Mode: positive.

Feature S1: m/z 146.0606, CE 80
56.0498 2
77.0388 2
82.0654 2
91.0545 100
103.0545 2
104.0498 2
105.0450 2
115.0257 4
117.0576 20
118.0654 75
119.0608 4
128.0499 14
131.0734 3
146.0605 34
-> Tentative composition C9H8NO+.
Peaks: 146.0605 C9H8NO+ (precursor); 128.0499 C9H6N+; 118.0654 C8H8N+; 117.0576 C8H7N+•; 91.0545 C7H7+

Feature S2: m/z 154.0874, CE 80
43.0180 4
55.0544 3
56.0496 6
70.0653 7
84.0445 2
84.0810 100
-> Ion formula C8H12NO2+; adduct and structure open.
Structure candidates for C8H13NO3 [M+H-H2O]+, most likely first: 1-acetylpiperidine-2-carboxylic acid, CC(=O)N1CCCCC1C(=O)O: 0.21; none of these: 0.79
Peaks: 84.0810 C5H10N+; 70.0653 C4H8N+; 56.0496 C3H6N+; 43.0180 C2H3O+

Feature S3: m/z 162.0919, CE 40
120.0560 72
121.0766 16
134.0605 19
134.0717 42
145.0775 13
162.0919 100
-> C10H12NO+; most likely C10H11NO as [M+H]+. No structure assigned.

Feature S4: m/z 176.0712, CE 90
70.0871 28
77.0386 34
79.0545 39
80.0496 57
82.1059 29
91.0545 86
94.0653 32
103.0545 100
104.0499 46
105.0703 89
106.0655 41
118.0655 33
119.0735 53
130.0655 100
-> C10H10NO2+; most likely C10H9NO2 as [M+H]+. No structure assigned.
Peaks: 130.0655 C9H8N+; 119.0735 C8H9N+•; 118.0655 C8H8N+; 106.0655 C7H8N+; 105.0703 C8H9+; 104.0499 C7H6N+; 103.0545 C8H7+; 94.0653 C6H8N+; 91.0545 C7H7+; 80.0496 C5H6N+; 79.0545 C6H7+; 77.0386 C6H5+

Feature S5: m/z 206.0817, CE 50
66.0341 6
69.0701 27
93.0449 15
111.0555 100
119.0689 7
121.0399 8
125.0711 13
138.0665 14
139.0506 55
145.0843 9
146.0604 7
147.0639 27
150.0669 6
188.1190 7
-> Tentative composition C11H12NO3+. A better scan would help confirm this. Some main peaks are unassigned, so the spectrum may be mixed.

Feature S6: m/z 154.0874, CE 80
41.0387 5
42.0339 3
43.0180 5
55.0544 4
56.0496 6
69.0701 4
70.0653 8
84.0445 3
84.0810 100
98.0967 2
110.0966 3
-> Ion formula C8H12NO2+; adduct and structure open.
Structure candidates for C8H13NO3 [M+H-H2O]+, most likely first: 1-acetylpiperidine-2-carboxylic acid, CC(=O)N1CCCCC1C(=O)O: 0.21; none of these: 0.79
Peaks: 84.0810 C5H10N+; 70.0653 C4H8N+; 69.0701 C5H9+; 56.0496 C3H6N+; 55.0544 C4H7+; 43.0180 C2H3O+; 41.0387 C3H5+

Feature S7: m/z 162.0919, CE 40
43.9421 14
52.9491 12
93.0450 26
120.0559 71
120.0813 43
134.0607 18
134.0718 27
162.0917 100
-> C10H12NO+; most likely C10H11NO as [M+H]+. No structure assigned.

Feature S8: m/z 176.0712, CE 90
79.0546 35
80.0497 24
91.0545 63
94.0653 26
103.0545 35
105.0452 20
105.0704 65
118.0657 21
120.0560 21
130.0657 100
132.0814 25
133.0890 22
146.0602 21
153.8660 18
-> C10H10NO2+; most likely C10H9NO2 as [M+H]+. No structure assigned.
Peaks: 146.0602 C9H8NO+; 132.0814 C9H10N+; 130.0657 C9H8N+; 118.0657 C8H8N+; 105.0704 C8H9+; 103.0545 C8H7+; 94.0653 C6H8N+; 91.0545 C7H7+; 80.0497 C5H6N+; 79.0546 C6H7+

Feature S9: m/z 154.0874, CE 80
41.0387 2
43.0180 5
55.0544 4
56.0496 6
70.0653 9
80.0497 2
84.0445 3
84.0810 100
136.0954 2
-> Ion formula C8H12NO2+; adduct and structure open.
Structure candidates for C8H13NO3 [M+H-H2O]+, most likely first: 1-acetylpiperidine-2-carboxylic acid, CC(=O)N1CCCCC1C(=O)O: 0.21; none of these: 0.79
Peaks: 84.0810 C5H10N+; 70.0653 C4H8N+; 56.0496 C3H6N+; 55.0544 C4H7+; 43.0180 C2H3O+

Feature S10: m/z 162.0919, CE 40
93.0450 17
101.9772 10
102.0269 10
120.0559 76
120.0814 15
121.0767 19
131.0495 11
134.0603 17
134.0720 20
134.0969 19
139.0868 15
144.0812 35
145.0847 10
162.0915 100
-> C10H12NO+; most likely C10H11NO as [M+H]+. No structure assigned.

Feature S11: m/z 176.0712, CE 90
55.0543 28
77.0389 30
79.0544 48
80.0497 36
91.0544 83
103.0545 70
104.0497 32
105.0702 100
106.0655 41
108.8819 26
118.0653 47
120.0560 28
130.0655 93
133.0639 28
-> C10H10NO2+; most likely C10H9NO2 as [M+H]+. No structure assigned.
Peaks: 130.0655 C9H8N+; 118.0653 C8H8N+; 106.0655 C7H8N+; 105.0702 C8H9+; 104.0497 C7H6N+; 103.0545 C8H7+; 91.0544 C7H7+; 80.0497 C5H6N+; 79.0544 C6H7+; 77.0389 C6H5+; 55.0543 C4H7+

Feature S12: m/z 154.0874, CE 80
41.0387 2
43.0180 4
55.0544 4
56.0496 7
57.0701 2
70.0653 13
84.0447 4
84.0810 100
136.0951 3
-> C8H12NO2+; most likely C8H11NO2 as [M+H]+. No structure assigned.
Peaks: 84.0810 C5H10N+; 70.0653 C4H8N+; 56.0496 C3H6N+; 43.0180 C2H3O+

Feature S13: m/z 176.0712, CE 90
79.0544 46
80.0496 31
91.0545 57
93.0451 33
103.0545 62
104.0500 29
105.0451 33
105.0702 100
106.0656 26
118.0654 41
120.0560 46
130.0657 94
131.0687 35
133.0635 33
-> C10H10NO2+; most likely C10H9NO2 as [M+H]+. No structure assigned.
Peaks: 130.0657 C9H8N+; 118.0654 C8H8N+; 106.0656 C7H8N+; 105.0702 C8H9+; 104.0500 C7H6N+; 103.0545 C8H7+; 91.0545 C7H7+; 80.0496 C5H6N+; 79.0544 C6H7+

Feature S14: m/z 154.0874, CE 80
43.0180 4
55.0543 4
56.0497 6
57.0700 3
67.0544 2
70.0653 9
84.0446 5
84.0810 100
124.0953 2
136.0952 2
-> Ion formula C8H12NO2+; adduct and structure open.
Structure candidates for C8H13NO3 [M+H-H2O]+, most likely first: 1-acetylpiperidine-2-carboxylic acid, CC(=O)N1CCCCC1C(=O)O: 0.21; none of these: 0.79
Peaks: 84.0810 C5H10N+; 84.0446 C4H6NO+; 70.0653 C4H8N+; 56.0497 C3H6N+; 43.0180 C2H3O+

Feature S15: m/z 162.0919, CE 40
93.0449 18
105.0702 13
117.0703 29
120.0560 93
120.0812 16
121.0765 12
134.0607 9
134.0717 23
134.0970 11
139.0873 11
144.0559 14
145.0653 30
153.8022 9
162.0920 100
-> C10H12NO+; most likely C10H11NO as [M+H]+. No structure assigned.

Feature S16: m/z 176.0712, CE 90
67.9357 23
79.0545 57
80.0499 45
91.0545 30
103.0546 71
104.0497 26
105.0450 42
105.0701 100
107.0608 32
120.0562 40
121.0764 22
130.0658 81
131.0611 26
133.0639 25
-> C10H10NO2+; most likely C10H9NO2 as [M+H]+. No structure assigned.
Structure candidates for C10H9NO2 [M+H]+, most likely first: Indole-3-acetic acid, O=C(O)Cc1c[nH]c2ccccc12: 0.12; none of these: 0.88
Peaks: 130.0658 C9H8N+; 105.0701 C8H9+; 104.0497 C7H6N+; 103.0546 C8H7+; 91.0545 C7H7+; 80.0499 C5H6N+; 79.0545 C6H7+

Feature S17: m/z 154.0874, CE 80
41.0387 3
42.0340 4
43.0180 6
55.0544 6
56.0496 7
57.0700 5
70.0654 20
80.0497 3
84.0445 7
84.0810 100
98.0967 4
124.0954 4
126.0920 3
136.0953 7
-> C8H12NO2+; most likely C8H11NO2 as [M+H]+. No structure assigned.
Peaks: 84.0810 C5H10N+; 84.0445 C4H6NO+; 70.0654 C4H8N+; 57.0700 C4H9+; 56.0496 C3H6N+; 55.0544 C4H7+; 43.0180 C2H3O+

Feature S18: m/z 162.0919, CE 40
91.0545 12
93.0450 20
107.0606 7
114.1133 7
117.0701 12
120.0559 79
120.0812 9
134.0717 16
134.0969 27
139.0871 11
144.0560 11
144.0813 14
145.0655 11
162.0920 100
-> C10H12NO+; most likely C10H11NO as [M+H]+. No structure assigned.

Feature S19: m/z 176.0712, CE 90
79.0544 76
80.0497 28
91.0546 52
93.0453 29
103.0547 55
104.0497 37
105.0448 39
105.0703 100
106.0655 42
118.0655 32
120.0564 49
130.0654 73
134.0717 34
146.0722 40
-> C10H10NO2+; most likely C10H9NO2 as [M+H]+. No structure assigned. A better scan would help confirm this.
Structure candidates for C10H9NO2 [M+H]+, most likely first: Indole-3-acetic acid, O=C(O)Cc1c[nH]c2ccccc12: 0.10; none of these: 0.90
Peaks: 130.0654 C9H8N+; 120.0564 C8H8O+•; 118.0655 C8H8N+; 106.0655 C7H8N+; 105.0703 C8H9+; 104.0497 C7H6N+; 103.0547 C8H7+; 91.0546 C7H7+; 80.0497 C5H6N+; 79.0544 C6H7+

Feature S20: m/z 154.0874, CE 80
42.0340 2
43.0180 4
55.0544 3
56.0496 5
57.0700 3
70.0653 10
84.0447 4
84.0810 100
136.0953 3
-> C8H12NO2+; most likely C8H11NO2 as [M+H]+. No structure assigned.
Peaks: 84.0810 C5H10N+; 70.0653 C4H8N+; 56.0496 C3H6N+; 43.0180 C2H3O+

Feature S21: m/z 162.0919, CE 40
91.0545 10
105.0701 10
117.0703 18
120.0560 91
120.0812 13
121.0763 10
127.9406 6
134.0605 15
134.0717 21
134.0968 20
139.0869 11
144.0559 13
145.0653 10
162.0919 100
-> C10H12NO+; most likely C10H11NO as [M+H]+. No structure assigned.

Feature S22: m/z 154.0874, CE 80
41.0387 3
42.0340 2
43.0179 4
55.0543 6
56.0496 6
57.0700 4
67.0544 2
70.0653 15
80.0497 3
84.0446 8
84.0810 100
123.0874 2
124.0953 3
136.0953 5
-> C8H12NO2+; most likely C8H11NO2 as [M+H]+. No structure assigned.
Peaks: 84.0810 C5H10N+; 84.0446 C4H6NO+; 70.0653 C4H8N+; 56.0496 C3H6N+; 55.0543 C4H7+; 43.0179 C2H3O+

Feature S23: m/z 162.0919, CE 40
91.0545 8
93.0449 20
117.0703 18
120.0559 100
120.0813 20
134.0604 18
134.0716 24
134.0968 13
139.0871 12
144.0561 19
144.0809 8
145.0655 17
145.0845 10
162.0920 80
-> C10H12NO+; most likely C10H11NO as [M+H]+. No structure assigned.

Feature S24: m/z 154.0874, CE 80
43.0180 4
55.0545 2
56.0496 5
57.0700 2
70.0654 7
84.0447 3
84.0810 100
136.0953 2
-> Ion formula C8H12NO2+; adduct and structure open.
Structure candidates for C8H13NO3 [M+H-H2O]+, most likely first: 1-acetylpiperidine-2-carboxylic acid, CC(=O)N1CCCCC1C(=O)O: 0.21; none of these: 0.79
Peaks: 84.0810 C5H10N+; 70.0654 C4H8N+; 56.0496 C3H6N+

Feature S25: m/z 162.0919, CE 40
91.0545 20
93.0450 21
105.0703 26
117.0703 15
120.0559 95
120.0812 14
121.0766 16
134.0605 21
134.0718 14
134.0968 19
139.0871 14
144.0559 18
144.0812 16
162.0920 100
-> C10H12NO+; most likely C10H11NO as [M+H]+. No structure assigned.

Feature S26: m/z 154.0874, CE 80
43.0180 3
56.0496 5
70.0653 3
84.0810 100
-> Ion formula C8H12NO2+; adduct and structure open.
Structure candidates for C8H13NO3 [M+H-H2O]+, most likely first: 1-acetylpiperidine-2-carboxylic acid, CC(=O)N1CCCCC1C(=O)O: 0.21; none of these: 0.79
Peaks: 84.0810 C5H10N+; 56.0496 C3H6N+

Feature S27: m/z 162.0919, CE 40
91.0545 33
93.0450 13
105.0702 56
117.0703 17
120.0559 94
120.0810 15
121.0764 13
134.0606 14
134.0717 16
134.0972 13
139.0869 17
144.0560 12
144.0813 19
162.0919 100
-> C10H12NO+; most likely C10H11NO as [M+H]+. No structure assigned.
Peaks: 162.0919 C10H12NO+ (precursor); 144.0813 C10H10N+; 134.0972 C9H12N+; 134.0606 C8H8NO+; 120.0810 C8H10N+; 117.0703 C9H9+; 105.0702 C8H9+; 91.0545 C7H7+

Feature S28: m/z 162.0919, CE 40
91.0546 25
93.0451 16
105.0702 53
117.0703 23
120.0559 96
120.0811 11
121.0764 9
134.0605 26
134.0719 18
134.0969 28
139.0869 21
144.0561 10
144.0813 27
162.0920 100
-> C10H12NO+; most likely C10H11NO as [M+H]+. No structure assigned.
Peaks: 162.0920 C10H12NO+ (precursor); 144.0813 C10H10N+; 134.0969 C9H12N+; 134.0605 C8H8NO+; 120.0811 C8H10N+; 117.0703 C9H9+; 105.0702 C8H9+; 91.0546 C7H7+

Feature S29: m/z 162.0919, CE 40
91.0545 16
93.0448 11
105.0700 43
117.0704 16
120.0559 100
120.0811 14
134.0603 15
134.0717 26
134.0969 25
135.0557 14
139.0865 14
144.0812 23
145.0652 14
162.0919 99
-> C10H12NO+; most likely C10H11NO as [M+H]+. No structure assigned.
Peaks: 162.0919 C10H12NO+ (precursor); 145.0652 C10H9O+; 144.0812 C10H10N+; 134.0969 C9H12N+; 134.0603 C8H8NO+; 120.0811 C8H10N+; 117.0704 C9H9+; 105.0700 C8H9+; 91.0545 C7H7+

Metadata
Sample origin: Bacteroides uniformis
Acquired on: Thermo Orbitrap Exploris 480
Study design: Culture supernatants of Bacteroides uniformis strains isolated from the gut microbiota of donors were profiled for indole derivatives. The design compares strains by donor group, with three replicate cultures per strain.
Sample metadata: medium: tryptic soy broth; strain: strain B4; material: culture supernatant; condition: MECFS; sample source: Human gut bacteria
Data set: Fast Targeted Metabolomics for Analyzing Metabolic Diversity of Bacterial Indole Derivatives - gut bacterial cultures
